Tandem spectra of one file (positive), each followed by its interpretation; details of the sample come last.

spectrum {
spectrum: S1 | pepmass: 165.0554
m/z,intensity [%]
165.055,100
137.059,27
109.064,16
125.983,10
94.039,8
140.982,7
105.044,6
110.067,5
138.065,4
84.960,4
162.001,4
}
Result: Composition C9H9O3+; not identified further. A better scan would help confirm this. tR 87 s.

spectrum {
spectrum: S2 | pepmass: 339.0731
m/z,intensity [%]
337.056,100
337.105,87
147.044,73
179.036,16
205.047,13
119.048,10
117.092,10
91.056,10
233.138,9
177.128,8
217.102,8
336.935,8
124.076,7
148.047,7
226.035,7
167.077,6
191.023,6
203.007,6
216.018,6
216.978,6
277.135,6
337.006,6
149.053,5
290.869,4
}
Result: Ion formula probably C15H15O9+. A better scan would help confirm this. tR 84 s.

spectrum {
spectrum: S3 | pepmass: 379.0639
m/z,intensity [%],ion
379.062,100,precursor
169.025,20,C9H6NaO2+
147.043,16,
215.016,16,C6H8NaO7+ loss of C9H8O3
233.025,12,C6H10NaO8+ loss of C9H6O2
243.049,6,
205.123,6,
342.223,6,
361.056,5,C15H14NaO9+ loss of H2O
229.086,5,
268.999,5,
131.070,5,C6H11O3+
219.037,5,
360.238,5,
150.989,5,C3H3O7+
175.114,4,
221.133,4,
314.847,4,
135.045,4,C8H7O2+
359.092,4,
216.101,4,
359.065,4,
119.050,3,C8H7O+
271.094,3,
325.216,3,
162.022,3,
171.115,3,
312.922,3,
363.301,3,
167.071,3,C9H11O3+
261.189,3,
306.211,3,
203.076,3,
237.032,3,
350.065,3,
258.062,3,
}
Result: Ion formula probably C15H16NaO10+. (p = 0.71). tR 85 s.
Ranked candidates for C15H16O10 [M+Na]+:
Coumaroyl + C6H9O8, O=C(C=Cc1ccc(O)cc1)OC(C(=O)O)C(O)C(O)C(O)C(=O)O 15%
something else 85%

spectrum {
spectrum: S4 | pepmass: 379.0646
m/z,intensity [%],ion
379.064,100,precursor
147.044,40,C9H7O2+
233.025,40,C6H10NaO8+ loss of C9H6O2
215.015,13,C6H8NaO7+ loss of C9H8O3
169.030,8,
360.239,7,
119.054,6,
361.240,5,
134.040,5,
278.154,4,
362.256,4,
207.067,3,
361.051,3,C15H14NaO9+ loss of H2O
372.686,3,
187.031,3,
197.897,3,
205.050,3,C11H9O4+ loss of C4H7NaO6
209.051,3,
232.969,3,
140.068,3,
238.941,3,
173.135,3,
104.107,3,
201.115,3,
275.020,3,C13H7O7+ loss of C2H9NaO3
148.050,3,
170.057,3,
119.087,3,
148.026,3,
327.136,3,
105.033,2,C7H5O+
235.032,2,
285.113,2,
159.080,2,C11H11O+
160.077,2,
371.139,2,
}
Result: Ion formula probably C15H16NaO10+. A better scan would help confirm this. (p = 0.79). tR 85 s.
Ranked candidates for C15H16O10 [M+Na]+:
Coumaroyl + C6H9O8, O=C(C=Cc1ccc(O)cc1)OC(C(=O)O)C(O)C(O)C(O)C(=O)O 14%
something else 86%

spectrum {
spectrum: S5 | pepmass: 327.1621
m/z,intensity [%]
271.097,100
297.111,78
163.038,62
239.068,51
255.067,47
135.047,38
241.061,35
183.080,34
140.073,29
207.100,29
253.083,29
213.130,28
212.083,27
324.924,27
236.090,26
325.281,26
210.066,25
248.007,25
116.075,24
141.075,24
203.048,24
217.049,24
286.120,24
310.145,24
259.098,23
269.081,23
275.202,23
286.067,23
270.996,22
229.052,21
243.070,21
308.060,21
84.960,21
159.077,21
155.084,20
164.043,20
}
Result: Ion formula probably C20H23O4+. A better scan would help confirm this. tR 88 s.

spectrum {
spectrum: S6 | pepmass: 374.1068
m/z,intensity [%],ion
147.044,100,C9H7O2+
327.158,16,
119.050,14,C8H7O+
251.087,9,
147.022,8,
177.055,7,C10H9O3+ loss of C5H11NO7
285.116,7,
283.042,6,
127.039,6,C6H7O3+
137.129,6,
302.010,6,
131.082,5,
112.897,5,
189.009,5,
258.072,5,
148.039,5,
186.038,5,C7H8NO5+ loss of C8H12O5
195.121,5,
339.089,5,
328.160,5,
349.090,4,
239.075,4,C8H15O8+ loss of C7H5NO2
128.063,4,
206.981,4,
147.077,4,
233.098,4,
233.042,4,
243.070,4,
225.065,3,
296.898,3,
309.131,3,
333.179,3,
200.997,3,
207.099,3,
145.063,3,
361.083,3,
}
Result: Ion C15H20NO10+, likely [M+NH4]+ of C15H16O10; structure open. This ion alone may not settle the call. (p = 0.71). tR 86 s.

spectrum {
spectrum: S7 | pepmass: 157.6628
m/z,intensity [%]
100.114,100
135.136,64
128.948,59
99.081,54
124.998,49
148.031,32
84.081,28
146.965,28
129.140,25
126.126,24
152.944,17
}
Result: No formula scored well. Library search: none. tR 88 s.

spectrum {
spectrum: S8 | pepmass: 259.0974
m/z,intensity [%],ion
259.098,100,precursor
229.050,11,C13H9O4+ loss of C2H6
217.050,7,C12H9O4+ loss of C3H6
205.051,5,C11H9O4+ loss of C4H6
189.053,3,
230.056,3,
243.068,2,
226.056,2,
177.052,2,
234.047,2,
227.070,2,C14H11O3+ loss of CH4O
206.059,2,
199.074,1,C13H11O2+ loss of C2H4O2
245.073,1,
231.112,1,
246.055,1,
202.096,1,
213.063,1,
244.071,1,
159.074,1,
171.081,1,C12H11O+ loss of C3H4O3
243.094,1,
162.032,1,
200.990,1,
105.068,1,
115.054,1,C9H7+ loss of C6H8O4
161.061,1,C10H9O2+ loss of C5H6O2
244.053,1,
255.108,1,
219.931,1,
173.057,1,
204.026,1,
217.086,1,C13H13O3+ loss of C2H2O
240.115,1,
144.083,1,
162.057,1,
}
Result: Ion C15H15O4+, likely [M+H]+ of C15H14O4; structure open. (p = 0.83). tR 88 s.
Ranked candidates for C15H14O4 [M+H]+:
Ptaeroxylin, CC1=CCc2c(cc3oc(C)cc(=O)c3c2O)OC1 31%
something else 69%

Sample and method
Organism: Citrus sinensis
Mass spectrometer: maXis 4G
Preparation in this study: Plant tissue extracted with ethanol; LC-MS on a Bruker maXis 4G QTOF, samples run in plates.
Sample metadata: genotype: rootstock: Swingle; health: Sick; strain: Hamlin; material: Roots; hlb disease rating: 3.5
Project: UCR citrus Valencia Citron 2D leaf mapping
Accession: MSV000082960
